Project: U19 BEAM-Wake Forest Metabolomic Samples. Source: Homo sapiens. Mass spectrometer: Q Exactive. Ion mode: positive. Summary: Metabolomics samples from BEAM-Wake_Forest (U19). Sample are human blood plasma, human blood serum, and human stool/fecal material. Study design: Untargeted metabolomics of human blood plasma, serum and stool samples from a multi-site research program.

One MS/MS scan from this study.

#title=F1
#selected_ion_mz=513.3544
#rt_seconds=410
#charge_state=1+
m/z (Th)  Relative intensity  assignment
62.982  96
69.070  78  C5H9+
71.086  70  C5H11+
77.969  111
81.070  113  C6H9+
83.086  108  C6H11+
95.086  114  C7H11+
97.101  77  C7H13+
163.148  114  C12H19+
181.159  76  C12H21O+
211.071  128  C9H11N2O4+
245.151  70
267.133  73
268.141  135
269.149  92  C13H21N2O4+
371.217  103
495.345  79  C27H47N2O6+ loss of H2O
513.354  999  C27H49N2O7+ precursor
Assignment: Tentative composition C27H49N2O7+. This scan alone may not settle the call. (p = 0.78)
